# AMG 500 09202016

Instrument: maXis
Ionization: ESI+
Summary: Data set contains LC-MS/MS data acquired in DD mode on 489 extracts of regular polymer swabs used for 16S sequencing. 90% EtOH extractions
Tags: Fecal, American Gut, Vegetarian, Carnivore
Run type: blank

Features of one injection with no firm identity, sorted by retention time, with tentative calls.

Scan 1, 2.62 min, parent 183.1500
183.1499 32 C10H19N2O+ precursor
178.9999 5
176.9823 4
169.0246 5
160.9126 4
159.9696 9
157.1428 7
156.1385 100 C9H18NO+ (HCN lost)
143.0863 5
141.9618 20
136.9518 2
131.9758 5
130.9745 4
113.9611 10
107.9339 4
99.0557 3
97.9695 16
77.8951 3
ID: Likely formula C10H18N2O ([M+H]+, ion C10H19N2O+). This scan alone may not settle the call.

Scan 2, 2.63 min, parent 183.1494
183.1478 53 C10H19N2O+ precursor
177.9773 3
165.0920 5
160.9145 3
159.9718 21
157.1412 6
156.1381 100 C9H18NO+ (HCN lost)
144.9442 3
142.9553 6
141.9577 4
131.9717 4
121.0638 4
117.9781 4
113.9630 14
102.9454 4
97.9932 5
97.9697 15
85.0652 10 C5H9O+ (C5H10N2 lost)
ID: Likely formula C10H18N2O ([M+H]+, ion C10H19N2O+).

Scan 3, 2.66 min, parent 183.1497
183.1508 30 C10H19N2O+ precursor
177.9798 6
161.1018 4
159.9701 9
159.0797 3
157.1420 5
156.1386 100 C9H18NO+ (HCN lost)
147.1221 4
137.9751 3
135.9811 3
131.9740 9
124.0768 4
116.9710 3
113.9639 19
97.9701 5
85.0638 9 C5H9O+ (C5H10N2 lost)
81.0674 3
75.0251 4
ID: Likely formula C10H18N2O ([M+H]+, ion C10H19N2O+).

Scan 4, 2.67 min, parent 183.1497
183.1502 36 C10H19N2O+ precursor
179.1076 7
177.9789 7
166.0690 6
164.9914 9
161.9109 8
159.9695 14
156.1376 100 C9H18NO+ (HCN lost)
142.9614 6
141.9590 7
140.0132 8
131.9739 13
118.9482 7
113.9647 5
97.9688 5
95.0165 7
85.0652 20 C5H9O+ (C5H10N2 lost)
79.0491 6
ID: Likely formula C10H18N2O ([M+H]+, ion C10H19N2O+).

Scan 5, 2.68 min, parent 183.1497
183.1507 30 C10H19N2O+ precursor
180.9955 3
159.9688 18
157.1430 10
156.9760 4
156.1385 100 C9H18NO+ (HCN lost)
144.9802 3
143.9727 3
141.9908 4
141.9585 9
137.0136 3
133.9927 2
131.9733 3
115.9759 3
113.9620 9
97.9670 3
85.0643 4 C5H9O+ (C5H10N2 lost)
ID: Likely formula C10H18N2O ([M+H]+, ion C10H19N2O+). This scan alone may not settle the call.

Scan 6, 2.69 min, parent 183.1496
183.1496 37 C10H19N2O+ precursor
175.9844 6
174.9826 4
159.9655 20
157.1438 11
156.9788 4
156.1385 100 C9H18NO+ (HCN lost)
147.0650 4
141.9606 4
131.9729 14
118.9457 6
116.9681 5
114.9598 6
113.9622 7
97.9681 11
95.0444 4
85.0618 7
ID: Likely formula C10H18N2O ([M+H]+, ion C10H19N2O+).

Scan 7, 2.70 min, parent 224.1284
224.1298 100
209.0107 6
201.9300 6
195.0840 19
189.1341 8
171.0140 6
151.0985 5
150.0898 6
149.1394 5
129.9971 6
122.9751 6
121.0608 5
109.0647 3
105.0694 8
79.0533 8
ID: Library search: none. No formula scored well.

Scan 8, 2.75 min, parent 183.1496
183.1498 31 C10H19N2O+ precursor
169.9783 4
161.2037 3
159.9721 23
158.1552 5
157.1419 4
156.1380 100 C9H18NO+ (HCN lost)
155.9755 4
142.9855 3
141.9582 9
139.0246 7
136.9543 5
131.9730 3
118.9427 3
115.9592 3
113.9660 7
97.9679 4
85.0648 9 C5H9O+ (C5H10N2 lost)
ID: Likely formula C10H18N2O ([M+H]+, ion C10H19N2O+).

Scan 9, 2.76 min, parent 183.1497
183.1501 35 C10H19N2O+ precursor
178.0145 6
177.9870 5
169.9300 4
159.9710 9
157.1357 11
156.1385 100 C9H18NO+ (HCN lost)
153.9568 4
142.9623 4
131.9760 7
130.0104 6
123.0449 3
113.9681 5
98.9675 3
97.9665 9
95.0845 6 C7H11+ (C3H8N2O lost)
ID: Likely formula C10H18N2O ([M+H]+, ion C10H19N2O+). This scan alone may not settle the call.

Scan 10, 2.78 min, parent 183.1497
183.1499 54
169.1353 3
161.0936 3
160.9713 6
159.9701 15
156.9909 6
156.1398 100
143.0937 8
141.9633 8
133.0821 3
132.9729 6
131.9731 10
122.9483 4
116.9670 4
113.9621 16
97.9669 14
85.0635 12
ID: The ion is C10H19N2O+. This scan alone may not settle the call.

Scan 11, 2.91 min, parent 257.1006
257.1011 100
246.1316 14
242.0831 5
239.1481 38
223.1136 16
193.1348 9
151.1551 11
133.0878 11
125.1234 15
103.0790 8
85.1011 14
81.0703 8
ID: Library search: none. No formula scored well. Precursor loses H2S to 223.1136.

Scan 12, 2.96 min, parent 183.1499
183.1477 37 C10H19N2O+ precursor
177.9832 7
168.9955 10
159.9704 23
157.1397 24
156.1384 100 C9H18NO+ (HCN lost)
156.0695 5
141.9573 7
131.9731 5
121.0606 7
115.9788 6
113.9639 11
ID: Likely formula C10H18N2O ([M+H]+, ion C10H19N2O+). This scan alone may not settle the call.

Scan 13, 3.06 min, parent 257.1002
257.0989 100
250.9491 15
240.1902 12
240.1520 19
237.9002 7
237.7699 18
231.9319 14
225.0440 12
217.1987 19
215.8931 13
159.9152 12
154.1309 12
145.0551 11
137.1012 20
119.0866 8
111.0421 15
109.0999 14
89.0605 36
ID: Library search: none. No formula scored well. Precursor loses C6H10O4 to 111.0421.

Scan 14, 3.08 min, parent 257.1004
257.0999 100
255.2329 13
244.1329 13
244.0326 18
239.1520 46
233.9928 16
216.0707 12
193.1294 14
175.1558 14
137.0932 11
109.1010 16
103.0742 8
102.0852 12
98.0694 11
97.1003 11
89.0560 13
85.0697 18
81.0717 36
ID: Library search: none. No formula scored well.

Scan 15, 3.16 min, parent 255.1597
255.1586 23 C14H23O4+ precursor
239.1457 17
237.1357 16
231.9355 13
219.1225 8
213.9204 10
199.0960 15 C10H15O4+ (C4H8 lost)
196.1401 19
195.1373 100 C12H19O2+ (C2H4O2 lost)
195.1046 8
155.0224 12
145.1099 8
139.0763 8
133.0876 17
128.0774 8
125.0971 10
88.0457 9
87.0440 15 C4H7O2+
ID: Tentative composition C14H23O4+. This scan alone may not settle the call.
